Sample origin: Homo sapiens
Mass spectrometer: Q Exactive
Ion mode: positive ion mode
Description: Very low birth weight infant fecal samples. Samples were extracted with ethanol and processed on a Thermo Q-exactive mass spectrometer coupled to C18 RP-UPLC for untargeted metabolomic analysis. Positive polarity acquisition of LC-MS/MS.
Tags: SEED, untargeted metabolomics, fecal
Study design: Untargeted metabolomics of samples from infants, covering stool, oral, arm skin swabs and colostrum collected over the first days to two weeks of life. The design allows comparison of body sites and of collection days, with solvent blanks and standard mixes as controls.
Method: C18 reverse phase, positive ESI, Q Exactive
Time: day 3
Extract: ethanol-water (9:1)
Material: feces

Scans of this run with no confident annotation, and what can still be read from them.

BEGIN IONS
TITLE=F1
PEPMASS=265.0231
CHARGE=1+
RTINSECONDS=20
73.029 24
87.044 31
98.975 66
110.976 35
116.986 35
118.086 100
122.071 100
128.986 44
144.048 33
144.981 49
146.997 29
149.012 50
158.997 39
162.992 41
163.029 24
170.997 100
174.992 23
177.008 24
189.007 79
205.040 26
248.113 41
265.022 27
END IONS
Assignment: Likely calcium adduct ion: CaC7H13O8+. This scan alone may not settle the call.

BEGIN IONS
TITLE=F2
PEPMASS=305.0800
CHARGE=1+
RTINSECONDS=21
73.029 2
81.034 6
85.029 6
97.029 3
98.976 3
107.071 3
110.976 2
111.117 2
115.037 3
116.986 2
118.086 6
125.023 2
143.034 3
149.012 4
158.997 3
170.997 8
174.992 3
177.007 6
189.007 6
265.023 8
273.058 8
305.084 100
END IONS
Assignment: Low-mass fragments fit 118.086 C5H12NO2+, 111.117 C8H15+, 107.071 C4H11O3+, 85.029 C4H5O2+, 73.029 C3H5O2+.

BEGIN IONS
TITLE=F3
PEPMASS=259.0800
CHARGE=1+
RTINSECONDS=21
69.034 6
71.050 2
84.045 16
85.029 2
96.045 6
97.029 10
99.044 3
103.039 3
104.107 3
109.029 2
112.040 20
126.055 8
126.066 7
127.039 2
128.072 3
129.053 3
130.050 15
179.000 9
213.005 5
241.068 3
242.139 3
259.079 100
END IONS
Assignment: Low-mass fragments fit 130.050 C5H8NO3+, 128.072 C6H10NO2+, 126.066 C5H8N3O+, 112.040 C5H6NO2+, 103.039 C4H7O3+, 85.029 C4H5O2+, 84.045 C4H6NO+. Often a marker: 84.045 (glutamate or glutamine fragment); isomers are possible.

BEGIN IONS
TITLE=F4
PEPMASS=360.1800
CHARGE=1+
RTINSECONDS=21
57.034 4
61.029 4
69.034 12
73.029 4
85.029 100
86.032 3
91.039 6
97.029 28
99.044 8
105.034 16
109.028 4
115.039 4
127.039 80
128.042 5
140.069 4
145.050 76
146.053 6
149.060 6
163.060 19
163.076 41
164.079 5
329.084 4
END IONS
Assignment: [M+NH4]+ of C20H22O5; a weak lead is Di(propylene glycol) dibenzoate, CC(COCC(C)OC(=O)c1ccccc1)OC(=O)c1ccccc1 or something close to it. Class: Benzene and substituted derivatives. This scan alone may not settle the call.
Assigned peaks: 69.034 C4H5O+; 73.029 C3H5O2+; 85.029 C4H5O2+; 91.039 C3H7O3+; 97.029 C5H5O2+; 99.044 C5H7O2+; 105.034 C7H5O+; 127.039 C6H7O3+; 145.050 C6H9O4+; 149.060 C9H9O2+; 163.060 C6H11O5+; 163.076 C10H11O2+
Ranked candidates for C20H22O5 [M+NH4]+: Di(propylene glycol) dibenzoate, CC(COCC(C)OC(=O)c1ccccc1)OC(=O)c1ccccc1 0.29; 2-(2-benzoyloxypropoxy)propyl benzoate, CC(COC(=O)c1ccccc1)OCC(C)OC(=O)c1ccccc1 0.15; 2-(1-benzoyloxypropan-2-yloxy)propyl benzoate, CC(COC(=O)c1ccccc1)OC(C)COC(=O)c1ccccc1 0.08; 3-(3-benzoyloxypropoxy)propyl benzoate, O=C(OCCCOCCCOC(=O)c1ccccc1)c1ccccc1 0.04; none of these 0.44

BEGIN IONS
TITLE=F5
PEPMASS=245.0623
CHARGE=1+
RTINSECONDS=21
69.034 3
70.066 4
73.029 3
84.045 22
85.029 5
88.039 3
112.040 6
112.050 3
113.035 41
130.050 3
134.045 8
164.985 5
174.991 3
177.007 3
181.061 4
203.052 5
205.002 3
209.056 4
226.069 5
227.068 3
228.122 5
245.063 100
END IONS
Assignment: Ion formula probably C8H14NaO7+. This scan alone may not settle the call.

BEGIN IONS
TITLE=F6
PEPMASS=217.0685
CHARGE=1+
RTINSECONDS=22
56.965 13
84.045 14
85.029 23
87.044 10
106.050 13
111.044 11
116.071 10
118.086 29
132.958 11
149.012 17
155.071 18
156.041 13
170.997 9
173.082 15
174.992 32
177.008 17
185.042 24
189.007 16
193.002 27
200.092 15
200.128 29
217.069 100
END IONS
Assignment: Ion formula C7H14NaO6+; adduct and structure open. This scan alone may not settle the call.

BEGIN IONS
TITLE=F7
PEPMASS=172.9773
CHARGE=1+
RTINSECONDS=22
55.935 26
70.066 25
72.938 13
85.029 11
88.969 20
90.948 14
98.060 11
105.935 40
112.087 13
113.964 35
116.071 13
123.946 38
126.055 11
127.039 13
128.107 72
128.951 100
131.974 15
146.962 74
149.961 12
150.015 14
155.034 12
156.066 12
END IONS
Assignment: Likely inorganic or metal-containing ion.

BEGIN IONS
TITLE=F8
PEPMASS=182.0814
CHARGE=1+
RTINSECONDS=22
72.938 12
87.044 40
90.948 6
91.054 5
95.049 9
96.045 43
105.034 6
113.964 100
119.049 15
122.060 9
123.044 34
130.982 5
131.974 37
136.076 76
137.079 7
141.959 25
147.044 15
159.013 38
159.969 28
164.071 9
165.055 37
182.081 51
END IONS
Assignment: Ion formula probably C9H12NO3+.
Assigned peaks: 87.044 C4H7O2+ loss of C5H5NO; 91.054 C7H7+ loss of C2H5NO3; 95.049 C6H7O+ loss of C3H5NO2; 96.045 C5H6NO+ loss of C4H6O2; 105.034 C7H5O+ loss of C2H7NO2; 119.049 C8H7O+ loss of CH5NO2; 122.060 C7H8NO+ loss of C2H4O2; 123.044 C7H7O2+ loss of C2H5NO; 136.076 C8H10NO+ loss of CH2O2; 147.044 C9H7O2+ loss of H2O + NH3; 164.071 C9H10NO2+ loss of H2O; 165.055 C9H9O3+ loss of NH3; 182.081 C9H12NO3+ precursor
